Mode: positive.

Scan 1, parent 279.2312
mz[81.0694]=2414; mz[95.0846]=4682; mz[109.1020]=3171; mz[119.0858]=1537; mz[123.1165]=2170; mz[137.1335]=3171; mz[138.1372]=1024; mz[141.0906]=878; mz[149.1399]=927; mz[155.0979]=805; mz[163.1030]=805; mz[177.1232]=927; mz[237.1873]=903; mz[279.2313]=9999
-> Peaks explained: 141.0906 C8H13O2+, 123.1165 C9H15+, 119.0858 C9H11+, 95.0846 C7H11+, 81.0694 C6H9+. The ion is C18H31O2+. Retention time: 596 s.

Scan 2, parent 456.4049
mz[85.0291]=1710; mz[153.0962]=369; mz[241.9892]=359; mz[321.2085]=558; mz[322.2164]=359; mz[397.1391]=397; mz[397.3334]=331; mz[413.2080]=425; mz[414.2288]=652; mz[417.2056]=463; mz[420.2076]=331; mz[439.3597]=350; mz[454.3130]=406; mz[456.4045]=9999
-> Ion formula probably C27H54NO4+. Retention time: 626 s.

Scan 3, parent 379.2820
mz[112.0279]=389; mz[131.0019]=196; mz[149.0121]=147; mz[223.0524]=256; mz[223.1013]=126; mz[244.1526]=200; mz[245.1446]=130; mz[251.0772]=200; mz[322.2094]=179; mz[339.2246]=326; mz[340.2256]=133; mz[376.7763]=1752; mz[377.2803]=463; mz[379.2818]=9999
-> Ion formula probably C21H40NaO4+. Retention time: 622 s.

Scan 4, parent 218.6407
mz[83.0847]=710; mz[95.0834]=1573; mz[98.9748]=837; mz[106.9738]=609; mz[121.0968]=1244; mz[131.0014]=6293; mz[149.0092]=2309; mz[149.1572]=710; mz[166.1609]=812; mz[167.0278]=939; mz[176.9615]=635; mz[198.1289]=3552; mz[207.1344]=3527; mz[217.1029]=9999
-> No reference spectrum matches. No confident formula. Retention time: 621 s.

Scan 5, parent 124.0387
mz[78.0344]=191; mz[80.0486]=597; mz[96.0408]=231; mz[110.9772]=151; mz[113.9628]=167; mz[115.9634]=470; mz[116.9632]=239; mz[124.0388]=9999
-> Ion formula probably C6H6NO2+. This scan alone may not settle the call. Retention time: 608 s.

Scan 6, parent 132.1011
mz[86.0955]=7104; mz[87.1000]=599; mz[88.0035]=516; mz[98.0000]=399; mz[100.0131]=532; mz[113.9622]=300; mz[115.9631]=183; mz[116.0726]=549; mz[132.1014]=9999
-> Likely formula C6H13NO2 ([M+H]+, ion C6H14NO2+). This scan alone may not settle the call. Estimated probability 0.93. Retention time: 596 s.
Ranked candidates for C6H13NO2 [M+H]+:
Leucine, CC(C)CC(N)C(=O)O: 47%
Isoleucine, CCC(C)C(N)C(=O)O: 6%
none of these: 47%

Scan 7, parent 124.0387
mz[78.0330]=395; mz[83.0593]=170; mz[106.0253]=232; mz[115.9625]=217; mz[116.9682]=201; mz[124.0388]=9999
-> Likely formula C6H5NO2 ([M+H]+, ion C6H6NO2+). Retention time: 625 s.

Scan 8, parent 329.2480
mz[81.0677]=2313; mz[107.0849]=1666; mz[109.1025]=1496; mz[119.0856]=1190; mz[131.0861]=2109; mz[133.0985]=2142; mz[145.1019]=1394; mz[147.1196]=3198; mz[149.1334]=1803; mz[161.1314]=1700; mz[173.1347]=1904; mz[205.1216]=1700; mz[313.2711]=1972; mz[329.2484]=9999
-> The ion is C22H33O2+. This scan alone may not settle the call. Retention time: 619 s.

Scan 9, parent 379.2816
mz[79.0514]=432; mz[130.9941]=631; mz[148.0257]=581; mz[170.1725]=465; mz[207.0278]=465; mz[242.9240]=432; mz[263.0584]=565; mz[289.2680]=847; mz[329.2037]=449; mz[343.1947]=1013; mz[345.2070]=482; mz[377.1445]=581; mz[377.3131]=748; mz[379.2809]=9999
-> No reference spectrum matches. No confident formula. Retention time: 624 s.

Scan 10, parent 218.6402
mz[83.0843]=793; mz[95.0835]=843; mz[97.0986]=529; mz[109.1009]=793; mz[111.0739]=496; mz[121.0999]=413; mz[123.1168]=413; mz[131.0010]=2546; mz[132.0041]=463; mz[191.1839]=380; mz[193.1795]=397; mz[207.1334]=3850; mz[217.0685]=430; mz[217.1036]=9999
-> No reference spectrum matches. No confident formula. Retention time: 622 s.

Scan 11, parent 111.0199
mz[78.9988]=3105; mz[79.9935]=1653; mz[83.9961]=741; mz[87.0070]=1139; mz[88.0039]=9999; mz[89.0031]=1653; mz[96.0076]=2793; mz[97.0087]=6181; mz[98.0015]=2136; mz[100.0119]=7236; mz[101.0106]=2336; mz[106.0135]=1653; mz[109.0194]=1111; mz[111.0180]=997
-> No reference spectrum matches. No confident formula. Small ions: 96.0076 C4H2NO2+. Retention time: 619 s.

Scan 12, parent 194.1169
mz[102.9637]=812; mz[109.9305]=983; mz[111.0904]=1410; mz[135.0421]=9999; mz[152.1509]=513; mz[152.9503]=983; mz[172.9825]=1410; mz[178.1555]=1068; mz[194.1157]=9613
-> Ion formula probably C11H16NO2+. This scan alone may not settle the call. Much of the strong signal is not assigned to this ion. Retention time: 603 s.

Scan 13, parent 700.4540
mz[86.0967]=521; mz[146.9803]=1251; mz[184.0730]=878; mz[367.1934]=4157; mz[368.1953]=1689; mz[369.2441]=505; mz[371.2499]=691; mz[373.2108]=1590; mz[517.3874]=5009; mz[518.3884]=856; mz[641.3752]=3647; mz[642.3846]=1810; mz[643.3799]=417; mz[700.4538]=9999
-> Likely formula C35H68NO9P ([M+Na]+, ion C35H68NNaO9P+). This scan alone may not settle the call. Estimated probability 0.76. Retention time: 618 s.

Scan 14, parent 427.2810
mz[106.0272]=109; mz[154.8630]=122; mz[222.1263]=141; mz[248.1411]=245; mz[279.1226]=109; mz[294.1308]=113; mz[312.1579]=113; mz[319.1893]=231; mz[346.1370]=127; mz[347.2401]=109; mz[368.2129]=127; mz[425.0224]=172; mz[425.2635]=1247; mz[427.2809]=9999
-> Ion formula probably C25H40NaO4+. Another ion of the same compound would help confirm this. Retention time: 596 s.

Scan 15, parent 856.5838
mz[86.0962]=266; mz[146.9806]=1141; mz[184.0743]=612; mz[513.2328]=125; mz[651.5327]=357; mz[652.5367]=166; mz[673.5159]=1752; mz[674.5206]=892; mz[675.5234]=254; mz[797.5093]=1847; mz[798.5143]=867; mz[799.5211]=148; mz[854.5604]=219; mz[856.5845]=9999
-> Main product ions: 799.5211 C45H77NaO8P+, 797.5093 C45H75NaO8P+, 184.0743 C12H10NO+, 146.9806 C2H5NaO4P+, 86.0962 C5H12N+. Tentatively the lipid PC 40:6 (C48H84NO8P, [M+Na]+). Estimated probability 0.56. Retention time: 613 s.

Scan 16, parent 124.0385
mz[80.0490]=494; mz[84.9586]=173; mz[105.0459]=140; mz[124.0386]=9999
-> Tentatively nicotinic acid, O=C(O)c1cccnc1 (C6H5NO2, [M+H]+). Estimated probability 0.60. Retention time: 627 s.
Ranked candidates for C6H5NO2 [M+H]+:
nicotinic acid, O=C(O)c1cccnc1: 60%
Isonicotinic acid, O=C(O)c1ccncc1: 11%
Picolinic acid, O=C(O)c1ccccn1: 6%
none of these: 23%

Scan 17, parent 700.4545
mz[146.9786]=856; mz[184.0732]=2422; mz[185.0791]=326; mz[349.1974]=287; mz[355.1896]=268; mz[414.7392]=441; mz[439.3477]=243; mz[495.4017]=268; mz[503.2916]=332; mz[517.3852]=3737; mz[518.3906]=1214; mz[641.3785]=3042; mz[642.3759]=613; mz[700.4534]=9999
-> Fragment formulas: 642.3759 C31H58NNaO9P+, 641.3785 C32H59NaO9P+, 355.1896 C22H27O4+. Likely formula C35H68NO9P ([M+Na]+, ion C35H68NNaO9P+). Likely class: Glycerophospholipids. Estimated probability 0.93. Retention time: 613 s.

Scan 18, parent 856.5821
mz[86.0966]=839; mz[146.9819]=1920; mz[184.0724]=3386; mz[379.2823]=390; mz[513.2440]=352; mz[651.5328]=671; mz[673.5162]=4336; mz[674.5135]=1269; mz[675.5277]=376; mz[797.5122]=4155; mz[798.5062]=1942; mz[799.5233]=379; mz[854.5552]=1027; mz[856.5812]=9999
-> Fragments: 798.5062 C44H74NNaO8P+, 146.9819 C2H5NaO4P+, 86.0966 C5H12N+. Tentatively the lipid PC 40:6 (C48H84NO8P, [M+Na]+). Estimated probability 0.54. Retention time: 627 s.

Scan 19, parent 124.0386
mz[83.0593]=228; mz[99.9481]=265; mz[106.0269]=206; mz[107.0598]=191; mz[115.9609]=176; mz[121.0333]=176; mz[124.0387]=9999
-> Ion formula probably C6H6NO2+. Retention time: 620 s.

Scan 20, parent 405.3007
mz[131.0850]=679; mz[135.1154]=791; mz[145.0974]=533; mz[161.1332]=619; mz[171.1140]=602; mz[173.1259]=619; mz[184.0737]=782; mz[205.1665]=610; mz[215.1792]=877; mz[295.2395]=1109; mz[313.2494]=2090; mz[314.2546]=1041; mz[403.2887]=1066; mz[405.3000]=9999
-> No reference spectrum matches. No confident formula. Small ions: 131.0850 C10H11+. Retention time: 601 s.

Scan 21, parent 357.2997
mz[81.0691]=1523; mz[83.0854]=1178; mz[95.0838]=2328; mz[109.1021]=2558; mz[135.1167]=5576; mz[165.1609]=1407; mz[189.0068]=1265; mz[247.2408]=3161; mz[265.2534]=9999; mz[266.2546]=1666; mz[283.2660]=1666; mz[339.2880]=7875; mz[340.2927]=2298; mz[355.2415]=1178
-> The ion is C21H41O4+. This scan alone may not settle the call. Estimated probability 0.98. Retention time: 623 s.

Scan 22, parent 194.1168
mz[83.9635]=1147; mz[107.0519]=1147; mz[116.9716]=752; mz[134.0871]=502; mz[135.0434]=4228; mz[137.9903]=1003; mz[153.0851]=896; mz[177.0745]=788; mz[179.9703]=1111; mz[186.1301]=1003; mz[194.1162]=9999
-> Ion formula probably C11H16NO2+. Retention time: 606 s.

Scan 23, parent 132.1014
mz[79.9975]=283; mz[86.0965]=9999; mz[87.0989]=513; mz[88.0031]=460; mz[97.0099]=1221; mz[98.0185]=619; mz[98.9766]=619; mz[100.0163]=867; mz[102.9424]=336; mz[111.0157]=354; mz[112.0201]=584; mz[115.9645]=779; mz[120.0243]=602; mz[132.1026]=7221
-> [M+H]+ of C6H13NO2; a weak lead is Leucine, CC(C)CC(N)C(=O)O or something close to it. Estimated probability 0.51. Retention time: 599 s.
Ranked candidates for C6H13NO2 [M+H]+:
Leucine, CC(C)CC(N)C(=O)O: 51%
Isoleucine, CCC(C)C(N)C(=O)O: 7%
none of these: 42%

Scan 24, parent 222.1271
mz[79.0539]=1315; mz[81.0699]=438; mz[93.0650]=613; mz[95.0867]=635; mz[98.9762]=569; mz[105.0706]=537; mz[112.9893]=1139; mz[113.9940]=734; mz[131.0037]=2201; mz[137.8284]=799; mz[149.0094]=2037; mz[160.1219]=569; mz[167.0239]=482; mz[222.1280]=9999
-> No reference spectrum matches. No confident formula. Small ions: 105.0706 C8H9+, 81.0699 C6H9+. Retention time: 602 s.

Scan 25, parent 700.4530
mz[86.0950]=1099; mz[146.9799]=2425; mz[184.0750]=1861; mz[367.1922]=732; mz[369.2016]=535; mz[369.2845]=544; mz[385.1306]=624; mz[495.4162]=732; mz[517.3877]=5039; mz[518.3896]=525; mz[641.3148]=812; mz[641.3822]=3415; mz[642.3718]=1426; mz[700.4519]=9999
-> Likely formula C35H68NO9P ([M+Na]+, ion C35H68NNaO9P+). This scan alone may not settle the call. Estimated probability 0.92. Retention time: 614 s.

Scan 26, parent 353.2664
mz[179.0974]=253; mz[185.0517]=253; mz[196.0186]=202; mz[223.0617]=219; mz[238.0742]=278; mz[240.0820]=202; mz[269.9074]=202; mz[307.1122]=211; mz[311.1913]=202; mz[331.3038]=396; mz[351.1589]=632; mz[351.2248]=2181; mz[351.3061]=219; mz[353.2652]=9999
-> The ion is C19H38NaO4+. Another ion of the same compound would help confirm this. Retention time: 618 s.

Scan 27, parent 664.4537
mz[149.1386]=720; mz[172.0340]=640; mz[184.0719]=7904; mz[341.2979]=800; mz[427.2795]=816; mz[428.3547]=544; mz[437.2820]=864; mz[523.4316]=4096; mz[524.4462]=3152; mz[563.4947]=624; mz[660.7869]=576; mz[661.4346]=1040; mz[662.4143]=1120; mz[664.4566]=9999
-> Fragments: 523.4316 C32H59O5+, 427.2795 C20H44O7P+, 184.0719 C5H15NO4P+. Ion formula probably C34H67NO9P+. Estimated probability 0.59. Retention time: 600 s.

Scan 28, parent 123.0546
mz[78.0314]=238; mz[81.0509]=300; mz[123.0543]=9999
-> Ion formula probably C6H7N2O+. This scan alone may not settle the call. Retention time: 625 s.

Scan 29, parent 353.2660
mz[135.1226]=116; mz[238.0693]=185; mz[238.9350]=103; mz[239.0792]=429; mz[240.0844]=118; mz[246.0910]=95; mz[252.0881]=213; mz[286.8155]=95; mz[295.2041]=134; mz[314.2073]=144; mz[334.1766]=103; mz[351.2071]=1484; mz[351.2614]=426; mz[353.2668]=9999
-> The ion is C19H38NaO4+. Another ion of the same compound would help confirm this. Retention time: 616 s.

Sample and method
Organism or sample type: Mus musculus
Acquired on: maXis
Health: autism spectrum disorder model
Project: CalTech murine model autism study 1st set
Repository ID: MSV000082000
